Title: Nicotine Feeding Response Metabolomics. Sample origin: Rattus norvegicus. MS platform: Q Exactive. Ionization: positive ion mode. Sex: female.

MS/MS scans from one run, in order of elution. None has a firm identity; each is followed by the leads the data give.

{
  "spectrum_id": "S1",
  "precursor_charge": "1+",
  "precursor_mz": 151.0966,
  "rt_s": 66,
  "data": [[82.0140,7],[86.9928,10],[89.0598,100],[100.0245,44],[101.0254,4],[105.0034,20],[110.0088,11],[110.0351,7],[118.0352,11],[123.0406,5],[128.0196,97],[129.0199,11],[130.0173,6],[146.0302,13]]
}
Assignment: Likely Triethylene glycol, OCCOCCOCCO (C6H14O4, [M+H]+).

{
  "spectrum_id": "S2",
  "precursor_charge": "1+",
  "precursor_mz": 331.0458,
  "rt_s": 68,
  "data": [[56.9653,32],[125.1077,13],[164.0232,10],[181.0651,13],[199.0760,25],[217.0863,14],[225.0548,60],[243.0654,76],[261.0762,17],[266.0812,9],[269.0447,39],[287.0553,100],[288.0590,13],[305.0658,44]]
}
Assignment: Formula candidates: C16H11O8+ (score 0.53, explains 57%). If C16H11O8+: peaks explained: 287.0553 C15H11O6+, 269.0447 C15H9O5+, 243.0654 C14H11O4+, 225.0548 C14H9O3+, 199.0760 C13H11O2+, 181.0651 C13H9O+. Precursor loses CO2 to 287.0553.

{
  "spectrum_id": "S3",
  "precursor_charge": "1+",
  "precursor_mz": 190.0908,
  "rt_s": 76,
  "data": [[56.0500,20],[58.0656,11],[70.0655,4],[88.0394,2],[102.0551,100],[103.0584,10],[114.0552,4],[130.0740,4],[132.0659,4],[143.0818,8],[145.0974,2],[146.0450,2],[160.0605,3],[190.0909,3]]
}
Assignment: Tentatively 2-[3-(carboxymethyl)imidazolidin-1-yl]acetic acid, O=C(O)CN1CCN(CC(=O)O)C1 (C7H12N2O4, [M+H]+). Likely class: Carboxylic acids and derivatives. What was isolated is the M+1 isotope of that ion.

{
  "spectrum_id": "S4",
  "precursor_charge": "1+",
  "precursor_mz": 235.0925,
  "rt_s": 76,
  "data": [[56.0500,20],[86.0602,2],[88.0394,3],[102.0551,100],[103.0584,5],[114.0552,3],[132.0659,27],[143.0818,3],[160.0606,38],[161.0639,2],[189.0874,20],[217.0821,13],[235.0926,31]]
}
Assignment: Likely Ethylenediaminetriacetic acid, O=C(O)CNCCN(CC(=O)O)CC(=O)O (C8H14N2O6, [M+H]+). Likely class: Carboxylic acids and derivatives.
Possible structures for C8H14N2O6 [M+H]+ (probability): Ethylenediaminetriacetic acid, O=C(O)CNCCN(CC(=O)O)CC(=O)O: 0.71 | other: 0.29
Annotated peaks: 235.0926 = precursor | 217.0821 = C8H13N2O5+ (loss of H2O) | 189.0874 = C7H13N2O4+ (loss of CH2O2) | 160.0606 = C6H10NO4+ (loss of C2H5NO2) | 132.0659 = C5H10NO3+ | 102.0551 = C4H8NO2+ | 56.0500 = C3H6N+

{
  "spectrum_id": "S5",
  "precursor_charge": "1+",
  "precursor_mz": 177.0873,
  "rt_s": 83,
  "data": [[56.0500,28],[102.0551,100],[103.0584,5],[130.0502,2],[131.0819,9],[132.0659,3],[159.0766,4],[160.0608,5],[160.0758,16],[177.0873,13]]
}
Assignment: Likely Ethylenediaminediacetic acid, O=C(O)CNCCNCC(=O)O (C6H12N2O4, [M+H]+). Likely class: Carboxylic acids and derivatives.
Possible structures for C6H12N2O4 [M+H]+ (probability): Ethylenediaminediacetic acid, O=C(O)CNCCNCC(=O)O: 0.72 | 2-[2-aminoethyl(carboxymethyl)amino]acetic acid, NCCN(CC(=O)O)CC(=O)O: 0.11 | other: 0.17
Annotated peaks: 177.0873 = precursor | 160.0608 = C6H10NO4+ (loss of NH3) | 159.0766 = C6H11N2O3+ (loss of H2O) | 131.0819 = C5H11N2O2+ (loss of CH2O2) | 102.0551 = C4H8NO2+ (loss of C2H5NO2) | 56.0500 = C3H6N+

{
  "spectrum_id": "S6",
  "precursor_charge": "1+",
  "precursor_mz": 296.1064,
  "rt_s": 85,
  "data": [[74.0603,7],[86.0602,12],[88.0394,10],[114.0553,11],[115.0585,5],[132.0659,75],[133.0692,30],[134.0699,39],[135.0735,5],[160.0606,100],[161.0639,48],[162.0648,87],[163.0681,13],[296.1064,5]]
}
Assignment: Small ions: 132.0659 C5H10NO3+, 114.0553 C5H8NO2+, 88.0394 C3H6NO2+, 86.0602 C4H8NO+, 74.0603 C3H8NO+.

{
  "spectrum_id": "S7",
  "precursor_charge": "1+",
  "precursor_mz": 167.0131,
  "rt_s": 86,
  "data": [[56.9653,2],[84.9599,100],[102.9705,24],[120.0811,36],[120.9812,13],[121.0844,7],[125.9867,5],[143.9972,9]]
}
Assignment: Reads as calcium adduct ion (CaC5H7N2O2+).

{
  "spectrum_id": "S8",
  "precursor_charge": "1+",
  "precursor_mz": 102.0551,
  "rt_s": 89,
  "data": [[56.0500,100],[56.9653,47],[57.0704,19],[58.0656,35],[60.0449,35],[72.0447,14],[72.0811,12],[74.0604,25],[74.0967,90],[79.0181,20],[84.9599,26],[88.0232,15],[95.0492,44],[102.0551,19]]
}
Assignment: Ion C4H8NO2+, likely [M+H]+ of C4H7NO2; structure open.

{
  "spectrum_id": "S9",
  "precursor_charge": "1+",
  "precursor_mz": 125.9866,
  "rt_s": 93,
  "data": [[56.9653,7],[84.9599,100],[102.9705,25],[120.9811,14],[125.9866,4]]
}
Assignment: Reads as calcium adduct ion (CaC3H4NO2+).

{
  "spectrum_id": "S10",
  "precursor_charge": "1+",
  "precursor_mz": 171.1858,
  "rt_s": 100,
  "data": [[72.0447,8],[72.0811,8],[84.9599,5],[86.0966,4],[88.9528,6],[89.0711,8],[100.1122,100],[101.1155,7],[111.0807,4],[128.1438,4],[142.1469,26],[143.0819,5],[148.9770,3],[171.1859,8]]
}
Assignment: Ion C10H23N2+, likely [M+H]+ of C10H22N2; structure open.
Possible structures for C10H22N2 [M+H]+ (probability): N,N,N',N'-tetraethylethene-1,2-diamine, CCN(C=CN(CC)CC)CC: 0.15 | other: 0.85
Annotated peaks: 171.1859 = precursor | 128.1438 = C8H18N+ (loss of C2H5N) | 100.1122 = C6H14N+ (loss of C4H9N) | 86.0966 = C5H12N+ (loss of C5H11N) | 72.0811 = C4H10N+ (loss of C6H13N)

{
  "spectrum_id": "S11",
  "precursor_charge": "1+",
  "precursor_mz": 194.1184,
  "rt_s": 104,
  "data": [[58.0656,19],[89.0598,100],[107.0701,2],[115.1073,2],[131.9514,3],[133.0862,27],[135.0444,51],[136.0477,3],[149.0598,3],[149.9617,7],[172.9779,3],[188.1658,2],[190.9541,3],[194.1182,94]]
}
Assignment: Best ion formula, uncertain: C11H16NO2+.
Possible structures for C11H16NO2 [M]+ (probability): (3-carboxyphenyl)methyl-trimethylazanium, C[N+](C)(C)Cc1cccc(C(=O)O)c1: 0.46 | (4-carboxyphenyl)methyl-trimethylazanium, C[N+](C)(C)Cc1ccc(C(=O)O)cc1: 0.05 | other: 0.49
Annotated peaks: 194.1182 = precursor | 135.0444 = C8H7O2+ (loss of C3H9N) | 58.0656 = C3H8N+

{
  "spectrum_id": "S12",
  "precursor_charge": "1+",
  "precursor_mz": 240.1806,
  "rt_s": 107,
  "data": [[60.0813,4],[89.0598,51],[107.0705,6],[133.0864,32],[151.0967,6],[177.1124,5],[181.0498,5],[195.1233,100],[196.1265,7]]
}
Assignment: Likely 3,6,9,12-Tetraoxatetradecan-1-ol, CCOCCOCCOCCOCCO (C10H22O5, [M+NH4]+). Likely class: Organooxygen compounds.
Possible structures for C10H22O5 [M+NH4]+ (probability): 3,6,9,12-Tetraoxatetradecan-1-ol, CCOCCOCCOCCOCCO: 0.73 | other: 0.27
Annotated peaks: 195.1233 = C8H19O5+ (loss of C2H7N) | 177.1124 = C8H17O4+ (loss of C2H9NO) | 151.0967 = C6H15O4+ (loss of C4H11NO) | 107.0705 = C4H11O3+ | 89.0598 = C4H9O2+

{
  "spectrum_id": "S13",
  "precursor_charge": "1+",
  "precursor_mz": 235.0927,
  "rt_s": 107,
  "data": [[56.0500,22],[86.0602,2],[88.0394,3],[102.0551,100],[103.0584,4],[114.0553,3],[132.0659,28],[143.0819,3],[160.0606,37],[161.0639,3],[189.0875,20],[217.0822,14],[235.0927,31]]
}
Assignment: Likely Ethylenediaminetriacetic acid, O=C(O)CNCCN(CC(=O)O)CC(=O)O (C8H14N2O6, [M+H]+). Likely class: Carboxylic acids and derivatives.
Possible structures for C8H14N2O6 [M+H]+ (probability): Ethylenediaminetriacetic acid, O=C(O)CNCCN(CC(=O)O)CC(=O)O: 0.71 | other: 0.29
Annotated peaks: 235.0927 = precursor | 217.0822 = C8H13N2O5+ (loss of H2O) | 189.0875 = C7H13N2O4+ (loss of CH2O2) | 160.0606 = C6H10NO4+ (loss of C2H5NO2) | 132.0659 = C5H10NO3+ | 102.0551 = C4H8NO2+ | 56.0500 = C3H6N+

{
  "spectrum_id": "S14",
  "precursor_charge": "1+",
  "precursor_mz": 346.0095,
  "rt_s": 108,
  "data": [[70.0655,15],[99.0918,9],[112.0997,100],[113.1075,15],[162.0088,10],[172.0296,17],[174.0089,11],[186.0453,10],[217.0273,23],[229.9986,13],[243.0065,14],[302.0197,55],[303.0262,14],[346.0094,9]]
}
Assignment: Precursor loses CO2 to 302.0197. Small ions: 113.1075 C6H13N2+, 99.0918 C5H11N2+, 70.0655 C4H8N+. Commonly read as 70.0655 (proline immonium), though other structures fit.

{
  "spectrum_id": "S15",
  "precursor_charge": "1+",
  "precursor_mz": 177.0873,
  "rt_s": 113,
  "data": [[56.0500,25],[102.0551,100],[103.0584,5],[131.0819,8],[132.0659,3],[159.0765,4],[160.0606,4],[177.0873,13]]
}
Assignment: Likely Ethylenediaminediacetic acid, O=C(O)CNCCNCC(=O)O (C6H12N2O4, [M+H]+). Likely class: Carboxylic acids and derivatives.
Possible structures for C6H12N2O4 [M+H]+ (probability): Ethylenediaminediacetic acid, O=C(O)CNCCNCC(=O)O: 0.72 | 2-[2-aminoethyl(carboxymethyl)amino]acetic acid, NCCN(CC(=O)O)CC(=O)O: 0.11 | other: 0.17
Annotated peaks: 177.0873 = precursor | 160.0606 = C6H10NO4+ (loss of NH3) | 159.0765 = C6H11N2O3+ (loss of H2O) | 131.0819 = C5H11N2O2+ (loss of CH2O2) | 102.0551 = C4H8NO2+ (loss of C2H5NO2) | 56.0500 = C3H6N+

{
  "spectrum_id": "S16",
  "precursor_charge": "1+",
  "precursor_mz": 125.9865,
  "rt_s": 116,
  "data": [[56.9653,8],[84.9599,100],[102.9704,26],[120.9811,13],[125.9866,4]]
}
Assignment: Reads as calcium adduct ion (CaC3H4NO2+).

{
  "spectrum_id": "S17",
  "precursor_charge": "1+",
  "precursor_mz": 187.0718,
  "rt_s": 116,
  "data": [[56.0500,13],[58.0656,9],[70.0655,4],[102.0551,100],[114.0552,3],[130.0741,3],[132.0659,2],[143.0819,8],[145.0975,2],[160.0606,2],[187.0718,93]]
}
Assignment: Best ion formula, uncertain: C7H11N2O4+.
Possible structures for C7H11N2O4 [M]+ (probability): O=C(O)C[N+]1(CC(=O)O)C=NCC1: 0.11 | other: 0.89
Annotated peaks: 187.0718 = precursor | 143.0819 = C6H11N2O2+ (loss of CO2) | 102.0551 = C4H8NO2+ (loss of C3H3NO2) | 70.0655 = C4H8N+ | 58.0656 = C3H8N+ | 56.0500 = C3H6N+

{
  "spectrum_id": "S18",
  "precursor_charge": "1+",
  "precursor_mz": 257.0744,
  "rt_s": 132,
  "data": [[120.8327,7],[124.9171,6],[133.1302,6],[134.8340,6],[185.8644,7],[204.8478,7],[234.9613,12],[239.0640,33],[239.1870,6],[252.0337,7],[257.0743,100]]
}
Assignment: The ion is C8H14N2NaO6+. This ion alone may not settle the call.

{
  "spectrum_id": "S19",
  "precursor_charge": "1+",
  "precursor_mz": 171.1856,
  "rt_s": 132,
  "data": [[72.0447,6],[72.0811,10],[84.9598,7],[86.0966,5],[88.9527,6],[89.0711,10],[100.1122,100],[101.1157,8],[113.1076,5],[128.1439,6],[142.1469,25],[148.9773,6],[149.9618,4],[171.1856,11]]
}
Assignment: Ion C10H23N2+, likely [M+H]+ of C10H22N2; structure open.
Possible structures for C10H22N2 [M+H]+ (probability): N,N,N',N'-tetraethylethene-1,2-diamine, CCN(C=CN(CC)CC)CC: 0.15 | other: 0.85
Annotated peaks: 171.1856 = precursor | 128.1439 = C8H18N+ (loss of C2H5N) | 113.1076 = C6H13N2+ (loss of C4H10) | 100.1122 = C6H14N+ (loss of C4H9N) | 86.0966 = C5H12N+ (loss of C5H11N) | 72.0811 = C4H10N+ (loss of C6H13N)

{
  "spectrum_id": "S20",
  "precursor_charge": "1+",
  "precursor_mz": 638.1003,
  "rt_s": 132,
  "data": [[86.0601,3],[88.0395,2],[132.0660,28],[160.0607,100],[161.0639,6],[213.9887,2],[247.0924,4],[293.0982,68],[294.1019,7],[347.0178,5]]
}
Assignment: Small ions: 160.0607 C6H10NO4+, 132.0660 C5H10NO3+.

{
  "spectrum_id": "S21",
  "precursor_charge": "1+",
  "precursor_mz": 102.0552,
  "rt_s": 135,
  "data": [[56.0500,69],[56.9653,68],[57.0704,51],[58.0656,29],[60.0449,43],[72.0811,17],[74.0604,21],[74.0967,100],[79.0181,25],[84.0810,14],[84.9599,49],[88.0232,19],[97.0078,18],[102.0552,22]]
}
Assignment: The ion is C4H8NO2+. Possibly formed in the source.

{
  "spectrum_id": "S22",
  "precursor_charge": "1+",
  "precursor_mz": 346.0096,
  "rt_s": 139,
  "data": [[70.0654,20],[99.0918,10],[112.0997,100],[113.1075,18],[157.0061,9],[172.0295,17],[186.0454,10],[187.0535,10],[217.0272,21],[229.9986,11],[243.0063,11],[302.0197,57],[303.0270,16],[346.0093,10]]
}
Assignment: Precursor loses CO2 to 302.0197. Small ions: 113.1075 C6H13N2+, 99.0918 C5H11N2+, 70.0654 C4H8N+. Commonly read as 70.0654 (proline immonium), though other structures fit.

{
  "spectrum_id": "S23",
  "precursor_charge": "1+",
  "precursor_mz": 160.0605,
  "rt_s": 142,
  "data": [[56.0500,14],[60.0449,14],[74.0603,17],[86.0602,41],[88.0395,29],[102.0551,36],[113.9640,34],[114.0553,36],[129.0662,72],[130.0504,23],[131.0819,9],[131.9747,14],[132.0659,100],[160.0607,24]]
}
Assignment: The ion is C6H10NO4+.
Possible structures (probability): N-(2-hydroxyethyl)iminodiacetic acid, O=C(O)CN(CCO)CC(=O)O as [M+H-H2O]+: 0.26 | 2-(2-oxomorpholin-4-yl)acetic acid, O=C(O)CN1CCOC(=O)C1 as [M+H]+: 0.05 | other: 0.69
Annotated peaks: 160.0607 = precursor | 132.0659 = C5H10NO3+ (loss of CO) | 130.0504 = C5H8NO3+ (loss of CH2O) | 114.0553 = C5H8NO2+ (loss of CH2O2) | 102.0551 = C4H8NO2+ (loss of C2H2O2) | 88.0395 = C3H6NO2+ (loss of C3H4O2) | 86.0602 = C4H8NO+ (loss of C2H2O3) | 74.0603 = C3H8NO+ (loss of C3H2O3) | 60.0449 = C2H6NO+ | 56.0500 = C3H6N+

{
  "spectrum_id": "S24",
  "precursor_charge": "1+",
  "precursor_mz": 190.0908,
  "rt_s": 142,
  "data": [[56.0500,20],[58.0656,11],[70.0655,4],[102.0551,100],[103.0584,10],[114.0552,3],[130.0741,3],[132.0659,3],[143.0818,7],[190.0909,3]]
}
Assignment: Tentatively 2-[3-(carboxymethyl)imidazolidin-1-yl]acetic acid, O=C(O)CN1CCN(CC(=O)O)C1 (C7H12N2O4, [M+H]+). What was isolated is the M+1 isotope of that ion.

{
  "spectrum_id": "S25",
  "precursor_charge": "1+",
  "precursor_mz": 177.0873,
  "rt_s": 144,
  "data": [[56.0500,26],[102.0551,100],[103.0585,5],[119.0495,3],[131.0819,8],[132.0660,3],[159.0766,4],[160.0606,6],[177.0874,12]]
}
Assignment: Likely Ethylenediaminediacetic acid, O=C(O)CNCCNCC(=O)O (C6H12N2O4, [M+H]+). Likely class: Carboxylic acids and derivatives.
Possible structures for C6H12N2O4 [M+H]+ (probability): Ethylenediaminediacetic acid, O=C(O)CNCCNCC(=O)O: 0.72 | 2-[2-aminoethyl(carboxymethyl)amino]acetic acid, NCCN(CC(=O)O)CC(=O)O: 0.11 | other: 0.17
Annotated peaks: 177.0874 = precursor | 160.0606 = C6H10NO4+ (loss of NH3) | 159.0766 = C6H11N2O3+ (loss of H2O) | 131.0819 = C5H11N2O2+ (loss of CH2O2) | 102.0551 = C4H8NO2+ (loss of C2H5NO2) | 56.0500 = C3H6N+

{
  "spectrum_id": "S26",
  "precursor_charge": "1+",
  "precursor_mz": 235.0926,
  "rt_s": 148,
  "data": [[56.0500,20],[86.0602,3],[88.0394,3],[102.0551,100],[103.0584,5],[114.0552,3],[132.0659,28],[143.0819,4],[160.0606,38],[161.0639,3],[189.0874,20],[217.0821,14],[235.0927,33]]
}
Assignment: Likely Ethylenediaminetriacetic acid, O=C(O)CNCCN(CC(=O)O)CC(=O)O (C8H14N2O6, [M+H]+). Likely class: Carboxylic acids and derivatives.
Possible structures for C8H14N2O6 [M+H]+ (probability): Ethylenediaminetriacetic acid, O=C(O)CNCCN(CC(=O)O)CC(=O)O: 0.71 | other: 0.29
Annotated peaks: 235.0927 = precursor | 217.0821 = C8H13N2O5+ (loss of H2O) | 189.0874 = C7H13N2O4+ (loss of CH2O2) | 160.0606 = C6H10NO4+ (loss of C2H5NO2) | 132.0659 = C5H10NO3+ | 102.0551 = C4H8NO2+ | 56.0500 = C3H6N+

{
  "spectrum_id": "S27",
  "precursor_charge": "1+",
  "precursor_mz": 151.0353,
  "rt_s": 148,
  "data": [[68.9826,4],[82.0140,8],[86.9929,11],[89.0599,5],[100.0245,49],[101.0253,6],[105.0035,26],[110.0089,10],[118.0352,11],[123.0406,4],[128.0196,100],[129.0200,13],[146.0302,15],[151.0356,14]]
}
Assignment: Reads as magnesium adduct ion (MgC5H7N2O2+).

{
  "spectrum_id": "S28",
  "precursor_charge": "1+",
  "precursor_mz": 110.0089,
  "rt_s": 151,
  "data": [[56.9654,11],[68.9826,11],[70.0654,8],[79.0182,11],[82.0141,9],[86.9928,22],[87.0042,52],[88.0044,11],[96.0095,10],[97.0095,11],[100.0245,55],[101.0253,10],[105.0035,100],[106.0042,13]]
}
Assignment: Reads as magnesium adduct ion (MgC3H4NO2+).

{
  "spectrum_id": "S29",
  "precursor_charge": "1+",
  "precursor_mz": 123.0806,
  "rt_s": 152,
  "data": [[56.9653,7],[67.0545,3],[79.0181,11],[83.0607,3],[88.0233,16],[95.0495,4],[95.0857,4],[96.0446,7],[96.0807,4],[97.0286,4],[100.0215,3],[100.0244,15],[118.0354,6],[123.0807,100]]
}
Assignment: Ion C8H11O+, likely [M+H]+ of C8H10O; structure open.
